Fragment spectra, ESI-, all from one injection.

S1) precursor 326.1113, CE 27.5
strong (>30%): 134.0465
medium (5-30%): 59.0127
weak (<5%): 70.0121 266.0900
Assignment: Likely Adenosine, Nc1ncnc2c1ncn2C1OC(CO)C(O)C1O (C10H13N5O4, [M+CH3COO]-). Likely class: Purine nucleosides. Confidence 0.72.
Peak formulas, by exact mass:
- m/z 134.0465 C4H8NO4- (C8H8N4O2 lost)
Structure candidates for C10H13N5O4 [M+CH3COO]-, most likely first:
- Adenosine, Nc1ncnc2c1ncn2C1OC(CO)C(O)C1O (0.72)
- other (0.28)

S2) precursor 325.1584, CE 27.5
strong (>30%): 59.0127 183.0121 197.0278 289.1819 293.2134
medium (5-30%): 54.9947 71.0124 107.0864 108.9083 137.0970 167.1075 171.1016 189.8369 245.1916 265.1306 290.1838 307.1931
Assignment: Losses from the precursor: HCl to 289.1819. Low-mass fragments fit 107.0864 C8H11-.

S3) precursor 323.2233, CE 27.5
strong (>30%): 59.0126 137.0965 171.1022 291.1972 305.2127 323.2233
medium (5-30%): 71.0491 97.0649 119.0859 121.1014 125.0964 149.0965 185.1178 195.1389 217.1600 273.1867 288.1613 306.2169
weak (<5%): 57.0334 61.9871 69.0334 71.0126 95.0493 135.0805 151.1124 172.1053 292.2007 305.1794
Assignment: Losses from the precursor: H2O to 305.2127, CH4O to 291.1972.

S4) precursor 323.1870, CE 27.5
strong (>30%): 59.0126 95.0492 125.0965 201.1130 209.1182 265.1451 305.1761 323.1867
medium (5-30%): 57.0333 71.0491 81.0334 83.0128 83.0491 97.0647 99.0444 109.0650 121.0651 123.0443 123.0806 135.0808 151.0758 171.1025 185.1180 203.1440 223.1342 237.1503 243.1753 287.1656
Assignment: Losses from the precursor: H2O to 305.1761, 2 H2O to 287.1656.

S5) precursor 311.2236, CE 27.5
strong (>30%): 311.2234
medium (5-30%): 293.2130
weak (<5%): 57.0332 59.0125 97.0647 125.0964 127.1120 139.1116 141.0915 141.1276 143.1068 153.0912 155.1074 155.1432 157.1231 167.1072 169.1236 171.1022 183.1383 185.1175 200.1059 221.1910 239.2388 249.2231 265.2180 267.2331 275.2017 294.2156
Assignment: Losses from the precursor: H2O to 293.2130, CH2O2 to 265.2180. Low-mass fragments fit 169.1236 C10H17O2-.

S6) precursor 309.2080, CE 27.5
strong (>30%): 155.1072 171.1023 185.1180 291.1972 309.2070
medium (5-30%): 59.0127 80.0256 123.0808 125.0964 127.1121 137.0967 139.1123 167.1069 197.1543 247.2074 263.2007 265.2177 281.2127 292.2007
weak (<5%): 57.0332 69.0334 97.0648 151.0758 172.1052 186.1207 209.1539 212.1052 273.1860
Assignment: Losses from the precursor: H2O to 291.1972, CO to 281.2127. Low-mass fragments fit 80.0256 C3H2N3-.

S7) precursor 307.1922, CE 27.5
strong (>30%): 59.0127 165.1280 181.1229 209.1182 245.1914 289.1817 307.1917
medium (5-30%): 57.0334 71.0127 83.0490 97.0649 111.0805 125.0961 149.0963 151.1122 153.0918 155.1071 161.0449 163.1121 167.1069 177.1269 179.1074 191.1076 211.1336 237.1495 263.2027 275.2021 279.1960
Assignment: Losses from the precursor: H2O to 289.1817, CO2 to 263.2027.

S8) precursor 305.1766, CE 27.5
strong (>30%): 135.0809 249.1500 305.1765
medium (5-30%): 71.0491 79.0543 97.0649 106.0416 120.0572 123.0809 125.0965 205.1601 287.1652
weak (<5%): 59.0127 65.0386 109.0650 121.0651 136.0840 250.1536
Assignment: Low-mass fragments fit 120.0572 C6H6N3-, 106.0416 C5H4N3-.

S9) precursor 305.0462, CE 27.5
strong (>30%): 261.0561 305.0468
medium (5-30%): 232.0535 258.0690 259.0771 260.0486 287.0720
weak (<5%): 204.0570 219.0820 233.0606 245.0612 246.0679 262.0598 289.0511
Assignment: Tentative composition C18H9O5-. Confidence 0.79.
Peak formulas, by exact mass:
- m/z 233.0606 C16H9O2- (C2O3 lost)
- m/z 261.0561 C17H9O3- (CO2 lost)
- m/z 305.0468 C18H9O5- precursor

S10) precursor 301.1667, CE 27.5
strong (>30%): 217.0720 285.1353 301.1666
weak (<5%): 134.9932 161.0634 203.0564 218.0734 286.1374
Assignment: Formula candidates: C15H25O6- 0.42.

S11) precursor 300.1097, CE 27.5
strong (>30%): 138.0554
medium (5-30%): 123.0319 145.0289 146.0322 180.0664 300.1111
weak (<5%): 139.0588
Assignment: No confident match or formula.

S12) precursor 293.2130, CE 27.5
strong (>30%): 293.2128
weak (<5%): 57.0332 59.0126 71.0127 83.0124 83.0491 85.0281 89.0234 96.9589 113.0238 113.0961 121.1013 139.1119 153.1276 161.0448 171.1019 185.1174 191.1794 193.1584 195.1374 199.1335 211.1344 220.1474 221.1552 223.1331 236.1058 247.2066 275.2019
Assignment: Tentative composition C18H29O3-.

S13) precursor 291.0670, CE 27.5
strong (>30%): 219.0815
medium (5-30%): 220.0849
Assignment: Tentative composition C18H11O4-. Confidence 0.71.
Peak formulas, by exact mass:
- m/z 219.0815 C16H11O- (C2O3 lost)

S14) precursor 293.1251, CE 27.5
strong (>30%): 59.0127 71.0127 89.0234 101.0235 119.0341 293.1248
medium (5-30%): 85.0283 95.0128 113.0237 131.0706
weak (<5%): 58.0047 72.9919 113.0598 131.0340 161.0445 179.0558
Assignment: Formula candidates: C13H17N4O4- 0.09.

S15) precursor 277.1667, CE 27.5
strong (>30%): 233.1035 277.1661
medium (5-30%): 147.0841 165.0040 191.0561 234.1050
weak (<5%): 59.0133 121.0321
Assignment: Formula candidates: C13H25O6- 0.42.

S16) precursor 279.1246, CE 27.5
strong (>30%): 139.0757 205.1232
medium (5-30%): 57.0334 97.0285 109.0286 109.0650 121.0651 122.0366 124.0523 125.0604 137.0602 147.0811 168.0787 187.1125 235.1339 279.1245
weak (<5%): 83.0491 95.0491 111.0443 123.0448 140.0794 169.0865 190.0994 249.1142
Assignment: Low-mass fragments fit 124.0523 C5H6N3O-, 122.0366 C5H4N3O-.

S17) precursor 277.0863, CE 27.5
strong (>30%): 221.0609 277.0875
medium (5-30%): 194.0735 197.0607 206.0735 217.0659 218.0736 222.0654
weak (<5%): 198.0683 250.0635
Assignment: Formula candidates: C10H17N2O5S- 0.58; C12H14N4O2P- 0.09. If C10H17N2O5S-: peaks explained: 221.0609 C7H13N2O4S-, 217.0659 C8H13N2O3S-, 197.0607 C5H13N2O4S-. Losses from the precursor: C2H4O2 to 217.0659.

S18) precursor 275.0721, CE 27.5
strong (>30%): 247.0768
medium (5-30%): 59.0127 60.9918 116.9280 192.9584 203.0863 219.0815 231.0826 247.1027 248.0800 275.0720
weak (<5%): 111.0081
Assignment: Tentative composition C18H11O3-. Confidence 0.76.
Peak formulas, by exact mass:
- m/z 203.0863 C16H11- (C2O3 lost)
- m/z 219.0815 C16H11O- (C2O2 lost)
- m/z 231.0826 C17H11O- (CO2 lost)
- m/z 247.0768 C17H11O2- (CO lost)
- m/z 275.0720 C18H11O3- precursor

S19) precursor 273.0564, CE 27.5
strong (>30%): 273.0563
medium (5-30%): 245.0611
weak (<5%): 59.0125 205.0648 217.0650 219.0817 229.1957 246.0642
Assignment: Tentative composition C18H9O3-. Confidence 0.69.
Peak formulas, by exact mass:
- m/z 245.0611 C17H9O2- (CO lost)
- m/z 273.0563 C18H9O3- precursor
Structure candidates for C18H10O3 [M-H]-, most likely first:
- Bindone, O=C1CC(=C2C(=O)c3ccccc3C2=O)c2ccccc21 (0.20)
- other (0.80)

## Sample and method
Source given for the study: Musa balbisiana
Instrument: Q Exactive
Study: Reference metabolome of Musa balbisiana, several tissues, redundant spectra removed
